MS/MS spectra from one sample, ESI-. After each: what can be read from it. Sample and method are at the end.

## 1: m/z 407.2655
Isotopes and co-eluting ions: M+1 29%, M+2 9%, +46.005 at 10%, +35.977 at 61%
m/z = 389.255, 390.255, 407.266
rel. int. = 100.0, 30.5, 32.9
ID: Tentative composition C20H39O8-. This scan alone may not settle the call. (p = 0.82). tR 8.8 min.
Peaks: 389.255: C20H37O7- loss of H2O; 407.266: precursor

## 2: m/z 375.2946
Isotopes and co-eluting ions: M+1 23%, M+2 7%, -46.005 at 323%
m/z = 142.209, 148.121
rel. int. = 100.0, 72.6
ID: Tentative composition C21H43O3S-. Another ion of the same compound would help confirm this. Much of the strong signal is not assigned to this ion. tR 8.9 min.

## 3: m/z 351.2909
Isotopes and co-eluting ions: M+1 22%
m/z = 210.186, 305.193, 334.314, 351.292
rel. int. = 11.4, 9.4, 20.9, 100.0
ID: Tentative composition C22H39O3-. This scan alone may not settle the call. tR 8.8 min.

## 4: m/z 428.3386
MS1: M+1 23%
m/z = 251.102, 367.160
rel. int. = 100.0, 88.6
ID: Tentative composition C24H46NO5-. This scan alone may not settle the call. Much of the strong signal is not assigned to this ion. tR 8.8 min.

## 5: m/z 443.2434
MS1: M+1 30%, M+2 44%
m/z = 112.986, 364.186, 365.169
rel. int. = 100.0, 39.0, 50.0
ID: Tentative composition C20H40ClO8-. Another ion of the same compound would help confirm this. Much of the strong signal is not assigned to this ion. tR 8.8 min.

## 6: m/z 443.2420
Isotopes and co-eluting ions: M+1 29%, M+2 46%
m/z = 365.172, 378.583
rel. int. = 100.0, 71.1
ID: Tentative composition C20H40ClO8-. Another ion of the same compound would help confirm this. tR 8.9 min.

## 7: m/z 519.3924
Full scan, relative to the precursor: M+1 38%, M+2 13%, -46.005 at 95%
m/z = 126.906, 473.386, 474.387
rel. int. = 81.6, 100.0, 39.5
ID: Tentative composition C28H55O8-. Much of the strong signal is not assigned to this ion. tR 9.0 min.

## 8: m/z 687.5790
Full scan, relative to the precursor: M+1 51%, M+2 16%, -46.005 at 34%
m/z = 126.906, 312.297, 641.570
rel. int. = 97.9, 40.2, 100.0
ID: Reads as inorganic or metal-containing ion. (p = 0.80). tR 8.9 min.

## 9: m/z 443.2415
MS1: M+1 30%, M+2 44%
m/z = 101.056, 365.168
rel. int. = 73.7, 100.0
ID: Tentative composition C24H40ClO3S-. Another ion of the same compound would help confirm this. tR 8.9 min.

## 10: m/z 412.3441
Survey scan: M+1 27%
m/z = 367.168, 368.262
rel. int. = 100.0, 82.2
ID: Tentative composition C24H46NO4-. Another ion of the same compound would help confirm this. Much of the strong signal is not assigned to this ion. tR 8.8 min.

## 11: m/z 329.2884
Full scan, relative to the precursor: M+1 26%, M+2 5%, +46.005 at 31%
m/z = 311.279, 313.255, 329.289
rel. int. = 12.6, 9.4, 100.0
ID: Tentative composition C20H41OS-. This scan alone may not settle the call. tR 8.9 min.

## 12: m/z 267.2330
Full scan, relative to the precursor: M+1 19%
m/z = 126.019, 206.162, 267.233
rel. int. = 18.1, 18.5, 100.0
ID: Composition C17H31O2-; not identified further. This scan alone may not settle the call. tR 8.8 min.

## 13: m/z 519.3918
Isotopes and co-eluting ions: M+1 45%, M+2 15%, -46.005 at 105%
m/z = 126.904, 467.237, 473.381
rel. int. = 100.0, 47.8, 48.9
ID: Tentative composition C28H55O8-. This scan alone may not settle the call. Much of the strong signal is not assigned to this ion. tR 8.9 min.

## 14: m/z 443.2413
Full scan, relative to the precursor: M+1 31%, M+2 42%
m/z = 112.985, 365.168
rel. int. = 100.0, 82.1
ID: Tentative composition C20H40ClO8-. Another ion of the same compound would help confirm this. Much of the strong signal is not assigned to this ion. tR 8.8 min.

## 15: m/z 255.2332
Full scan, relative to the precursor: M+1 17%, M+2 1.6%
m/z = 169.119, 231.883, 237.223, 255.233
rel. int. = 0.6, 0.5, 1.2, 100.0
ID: Ion C16H31O2-, likely [M-H]- of C16H32O2; structure open. (p = 0.74). tR 8.9 min.
Peaks: 237.223: C16H29O- loss of H2O; 255.233: precursor

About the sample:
Organism: Asparagopsis taxiformis
MS platform: Bruker timsTOF
Study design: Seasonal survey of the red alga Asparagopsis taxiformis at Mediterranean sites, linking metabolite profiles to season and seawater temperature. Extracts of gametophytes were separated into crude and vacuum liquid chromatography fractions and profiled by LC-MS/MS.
Sampling year: 2021
Material: gametophyte thalli
Time: Winter
Sample metadata: site: Shikmona; chromatography: Reversed phase; Phenomenex Kinetex C18 (50 x 2.1mm,1.7um)
Data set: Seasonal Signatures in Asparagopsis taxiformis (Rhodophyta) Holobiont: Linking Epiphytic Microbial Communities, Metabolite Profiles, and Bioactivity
